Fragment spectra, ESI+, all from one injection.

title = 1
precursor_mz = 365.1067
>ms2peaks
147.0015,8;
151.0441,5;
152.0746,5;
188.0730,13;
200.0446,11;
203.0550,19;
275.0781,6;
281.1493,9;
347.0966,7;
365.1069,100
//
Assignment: Ion C12H22NaO11+, likely [M+Na]+ of C12H22O11; structure open. Eluted at 33 s.
Annotated peaks: 365.1069: precursor; 347.0966: C12H20NaO10+ (loss of H2O); 275.0781: C11H15O8+ (loss of CH7NaO3); 203.0550: C6H12NaO6+

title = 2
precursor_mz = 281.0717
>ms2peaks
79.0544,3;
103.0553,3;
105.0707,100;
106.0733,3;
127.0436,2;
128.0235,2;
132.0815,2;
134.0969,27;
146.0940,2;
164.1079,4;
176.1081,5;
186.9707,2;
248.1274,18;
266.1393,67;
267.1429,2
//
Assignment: Fragments with one fitting formula: 134.0969 C9H12N+. Formula: undetermined. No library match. Eluted at 36 s.

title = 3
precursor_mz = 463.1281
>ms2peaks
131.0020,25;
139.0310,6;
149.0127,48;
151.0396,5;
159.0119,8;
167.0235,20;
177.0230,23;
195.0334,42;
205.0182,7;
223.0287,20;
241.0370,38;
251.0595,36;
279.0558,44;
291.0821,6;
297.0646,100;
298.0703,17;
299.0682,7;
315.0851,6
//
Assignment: Candidate ion formulas, none certain: C21H24N2O8P+ (score 0.15, explains 100%). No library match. Eluted at 185 s.

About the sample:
Source given for the study: food metagenome
Acquired on: maXis
Study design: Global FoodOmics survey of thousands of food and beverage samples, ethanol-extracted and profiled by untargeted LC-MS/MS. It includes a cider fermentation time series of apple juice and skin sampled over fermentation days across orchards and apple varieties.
Extract: ethanol-water
Material: beverage
Method: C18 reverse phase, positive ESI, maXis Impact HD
Title: GFOP - Food - Plate1-26;28
Tags: Food, Global FoodOmics, GFOP, Beverage
